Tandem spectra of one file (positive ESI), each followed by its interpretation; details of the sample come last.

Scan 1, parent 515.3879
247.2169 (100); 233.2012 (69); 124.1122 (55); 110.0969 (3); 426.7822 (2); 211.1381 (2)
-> Tentative formulas, best first: C28H55N2O4S+ (95% of fragment height). Top candidate: [M+H]+ of C28H54N2O4S. Under C28H55N2O4S+: fragments: 247.2169 C16H27N2+, 233.2012 C15H25N2+, 124.1122 C8H14N+. tR 1.7 min.

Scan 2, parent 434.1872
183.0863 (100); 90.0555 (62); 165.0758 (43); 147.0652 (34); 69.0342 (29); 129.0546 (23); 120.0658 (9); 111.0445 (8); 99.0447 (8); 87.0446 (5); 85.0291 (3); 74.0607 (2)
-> Composition C15H32NO13+; not identified further. Likely class: Glycerolipids. A better scan would help confirm this. Estimated probability 0.94. tR 1.8 min.
Peaks:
  m/z 183.0863 C6H15O6+
  m/z 165.0758 C6H13O5+
  m/z 147.0652 C6H11O4+
  m/z 129.0546 C6H9O3+
  m/z 111.0445 C6H7O2+
  m/z 99.0447 C5H7O2+
  m/z 87.0446 C4H7O2+
  m/z 69.0342 C4H5O+

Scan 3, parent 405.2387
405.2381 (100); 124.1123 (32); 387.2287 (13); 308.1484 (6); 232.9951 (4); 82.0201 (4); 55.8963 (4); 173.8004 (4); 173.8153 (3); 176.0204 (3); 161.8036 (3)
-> Best ion formula, uncertain: C22H33N2O5+. Estimated probability 0.73. tR 1.8 min.
Peaks:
  m/z 405.2381 C22H33N2O5+ precursor
  m/z 387.2287 C22H31N2O4+ (loss of H2O)
  m/z 308.1484 C16H22NO5+ (loss of C6H11N)
  m/z 124.1123 C8H14N+
Possible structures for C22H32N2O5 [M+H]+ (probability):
  CC(C)(O)C1COC(=O)N1CCC1CCN(CC2COc3ccccc3O2)CC1, p=0.11
  other, p=0.89

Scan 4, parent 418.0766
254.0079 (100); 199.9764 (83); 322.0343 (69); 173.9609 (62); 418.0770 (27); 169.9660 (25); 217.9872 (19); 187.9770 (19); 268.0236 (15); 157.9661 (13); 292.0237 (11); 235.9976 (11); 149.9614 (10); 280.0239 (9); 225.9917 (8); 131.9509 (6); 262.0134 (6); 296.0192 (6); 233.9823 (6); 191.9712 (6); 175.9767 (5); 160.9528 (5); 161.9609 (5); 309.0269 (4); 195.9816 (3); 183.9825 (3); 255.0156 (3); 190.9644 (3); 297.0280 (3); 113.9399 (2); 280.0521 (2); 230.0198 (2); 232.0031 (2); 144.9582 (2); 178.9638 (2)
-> Reads as inorganic or metal-containing ion. Estimated probability 0.80. tR 1.9 min.

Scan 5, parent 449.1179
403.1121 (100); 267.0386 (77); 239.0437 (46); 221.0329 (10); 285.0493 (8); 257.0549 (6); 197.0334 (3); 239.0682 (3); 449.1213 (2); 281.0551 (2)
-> Losses from the precursor: CH2O2 to 403.1121. tR 1.9 min.

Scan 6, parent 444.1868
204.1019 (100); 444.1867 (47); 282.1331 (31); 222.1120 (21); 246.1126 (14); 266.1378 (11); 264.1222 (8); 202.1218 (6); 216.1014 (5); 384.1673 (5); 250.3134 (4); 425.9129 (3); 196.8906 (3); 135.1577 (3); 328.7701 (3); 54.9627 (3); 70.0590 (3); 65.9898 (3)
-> Losses from the precursor: C6H10O5 to 282.1331. Tentative formulas, best first: C20H30NO10+ (68% of fragment height). Under C20H30NO10+: assigned ions: 384.1673 C18H26NO8+, 282.1331 C14H20NO5+, 266.1378 C14H20NO4+, 264.1222 C14H18NO4+, 246.1126 C14H16NO3+, 222.1120 C12H16NO3+, 216.1014 C13H14NO2+, 204.1019 C12H14NO2+. tR 1.9 min.

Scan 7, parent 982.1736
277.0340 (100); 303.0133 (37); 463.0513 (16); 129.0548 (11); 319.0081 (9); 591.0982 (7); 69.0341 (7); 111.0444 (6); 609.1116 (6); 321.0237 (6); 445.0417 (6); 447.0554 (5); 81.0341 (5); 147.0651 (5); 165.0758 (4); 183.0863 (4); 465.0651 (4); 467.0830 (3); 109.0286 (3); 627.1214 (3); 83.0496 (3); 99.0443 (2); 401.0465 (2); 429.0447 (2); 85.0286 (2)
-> Best ion formula, uncertain: C40H40NO28+. Likely class: Tannins. Estimated probability 0.75. tR 2.0 min.
Peaks:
  m/z 591.0982 C26H23O16+
  m/z 463.0513 C20H15O13+
  m/z 447.0554 C20H15O12+
  m/z 445.0417 C20H13O12+
  m/z 321.0237 C14H9O9+
  m/z 277.0340 C13H9O7+
  m/z 183.0863 C6H15O6+
  m/z 165.0758 C6H13O5+
  m/z 147.0651 C6H11O4+
  m/z 129.0548 C6H9O3+
  m/z 111.0444 C6H7O2+
  m/z 81.0341 C5H5O+
  m/z 69.0341 C4H5O+

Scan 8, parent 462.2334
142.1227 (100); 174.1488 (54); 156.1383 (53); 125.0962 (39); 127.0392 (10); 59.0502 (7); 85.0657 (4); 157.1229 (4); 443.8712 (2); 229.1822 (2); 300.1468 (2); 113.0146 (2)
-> Best ion formula, uncertain: C21H36NO10+. Estimated probability 0.82. tR 2.0 min.
Peaks:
  m/z 174.1488 C9H20NO2+
  m/z 156.1383 C9H18NO+
  m/z 142.1227 C8H16NO+
  m/z 125.0962 C8H13O+
  m/z 85.0657 C5H9O+

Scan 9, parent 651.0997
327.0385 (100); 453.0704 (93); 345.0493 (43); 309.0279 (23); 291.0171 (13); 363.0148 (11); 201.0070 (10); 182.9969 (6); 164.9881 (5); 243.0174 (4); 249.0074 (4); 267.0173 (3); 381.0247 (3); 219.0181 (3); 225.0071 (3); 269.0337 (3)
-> Tentative formulas, best first: C28H27O16S+ (93% of fragment height). tR 2.0 min.

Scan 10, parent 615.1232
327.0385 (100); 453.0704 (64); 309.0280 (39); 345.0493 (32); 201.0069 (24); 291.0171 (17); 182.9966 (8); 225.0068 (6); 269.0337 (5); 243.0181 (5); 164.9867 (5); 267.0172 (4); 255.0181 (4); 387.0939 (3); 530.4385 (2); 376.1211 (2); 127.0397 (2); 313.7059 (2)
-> Losses from the precursor: C6H10O5 to 453.0704, C12H20O10 to 291.0171. Tentative formulas, best first: C22H33O16P2+ (93% of fragment height); C27H29NaO13P+ (93% of fragment height). tR 2.1 min.

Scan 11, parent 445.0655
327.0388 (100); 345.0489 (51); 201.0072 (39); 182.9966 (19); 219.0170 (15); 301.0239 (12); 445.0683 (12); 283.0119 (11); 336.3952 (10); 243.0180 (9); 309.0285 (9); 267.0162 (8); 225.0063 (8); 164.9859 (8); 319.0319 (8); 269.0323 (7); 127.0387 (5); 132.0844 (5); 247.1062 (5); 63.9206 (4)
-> Losses from the precursor: C6H10O5 to 283.0119. Tentative formulas, best first: C15H17N4O10S+ (93% of fragment height). tR 2.1 min.

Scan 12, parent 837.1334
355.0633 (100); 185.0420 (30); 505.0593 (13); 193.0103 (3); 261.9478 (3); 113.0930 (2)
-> Best ion formula, uncertain: C33H34NaO24+. Estimated probability 0.52. tR 2.2 min.
Peaks:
  m/z 355.0633 C13H16NaO10+
  m/z 185.0420 C6H10NaO5+

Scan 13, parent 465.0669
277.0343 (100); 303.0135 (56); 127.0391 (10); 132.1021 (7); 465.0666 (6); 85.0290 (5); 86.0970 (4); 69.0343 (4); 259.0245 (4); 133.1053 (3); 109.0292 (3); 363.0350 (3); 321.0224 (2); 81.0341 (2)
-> Tentatively O=C1OCC2OC(O)C(OC(=O)c3cc(O)c(O)c(O)c3-c3c1cc(O)c(O)c3O)C(O)C2O or a related isomer (C20H18O14, [M+H-H2O]+). Likely class: Tannins. Estimated probability 0.51. tR 2.2 min.
Peaks:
  m/z 465.0666 C20H17O13+ precursor
  m/z 277.0343 C13H9O7+
  m/z 85.0290 C4H5O2+
  m/z 69.0343 C4H5O+
Possible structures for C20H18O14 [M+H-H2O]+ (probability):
  O=C1OCC2OC(O)C(O)C(OC(=O)c3cc(O)c(O)c(O)c3-c3c1cc(O)c(O)c3O)C2O, p=0.05
  O=C1OCC2OC(O)C(OC(=O)c3cc(O)c(O)c(O)c3-c3c1cc(O)c(O)c3O)C(O)C2O, p=0.04
  O=C1OC2C(O)OC(CO)C(O)C2OC(=O)c2cc(O)c(O)c(O)c2-c2c1cc(O)c(O)c2O, p=0.04
  O=CC(O)C1OC(=O)c2cc(O)c(O)c(O)c2-c2c(cc(O)c(O)c2O)C(=O)OCC(O)C1O, p=0.04
  O=C1OCC2OC(O)C(O)C(O)C2OC(=O)c2cc(O)c(O)c(O)c2-c2c1cc(O)c(O)c2O, p=0.04
  other, p=0.79

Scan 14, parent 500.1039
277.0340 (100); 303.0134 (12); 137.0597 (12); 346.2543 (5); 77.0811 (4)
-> Tentative formulas, best first: C20H22NO14+ (80% of fragment height). Top candidate: [M+NH4]+ of C20H18O14. Under C20H22NO14+: assigned ions: 277.0340 C13H9O7+, 137.0597 C8H9O2+. tR 2.3 min.

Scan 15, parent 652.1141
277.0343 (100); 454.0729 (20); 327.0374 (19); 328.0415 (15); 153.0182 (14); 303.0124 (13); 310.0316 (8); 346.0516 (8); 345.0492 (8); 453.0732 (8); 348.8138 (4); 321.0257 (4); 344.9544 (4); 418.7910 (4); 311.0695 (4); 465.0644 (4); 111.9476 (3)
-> C27H26NO18+; most likely C27H22O18 as [M+NH4]+. No structure assigned. Likely class: Tannins. Estimated probability 0.93. tR 2.4 min.
Peaks:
  m/z 454.0729 C19H18O13+•
  m/z 328.0415 C13H12O10+•
  m/z 327.0374 C16H9NO7+•
  m/z 321.0257 C14H9O9+
  m/z 277.0343 C13H9O7+
  m/z 153.0182 C7H5O4+
Possible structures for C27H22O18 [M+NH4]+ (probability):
  Strictinin, O=C(OC1OC2COC(=O)c3cc(O)c(O)c(O)c3-c3c(cc(O)c(O)c3O)C(=O)OC2C(O)C1O)c1cc(O)c(O)c(O)c1, p=0.10
  sanguiin h4, O=C(OC1OC(CO)C(O)C2OC(=O)c3cc(O)c(O)c(O)c3-c3c(cc(O)c(O)c3O)C(=O)OC12)c1cc(O)c(O)c(O)c1, p=0.05
  O=C(OC1C(O)OC2COC(=O)c3cc(O)c(O)c(O)c3-c3c(cc(O)c(O)c3O)C(=O)OC2C1O)c1cc(O)c(O)c(O)c1, p=0.04
  Hippomannin A, O=CC(OC(=O)c1cc(O)c(O)c(O)c1)C(O)C1OC(=O)c2cc(O)c(O)c(O)c2-c2c(cc(O)c(O)c2O)C(=O)OCC1O, p=0.04
  other, p=0.77

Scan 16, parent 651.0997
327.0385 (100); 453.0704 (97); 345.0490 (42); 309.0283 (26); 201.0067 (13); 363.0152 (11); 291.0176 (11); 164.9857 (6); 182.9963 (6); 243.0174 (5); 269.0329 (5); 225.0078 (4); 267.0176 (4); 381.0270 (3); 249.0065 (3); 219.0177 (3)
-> Tentative formulas, best first: C28H27O16S+ (95% of fragment height). tR 2.4 min.

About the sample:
Organism or sample type: Punica granatum
MS platform: Orbitrap Fusion
Sample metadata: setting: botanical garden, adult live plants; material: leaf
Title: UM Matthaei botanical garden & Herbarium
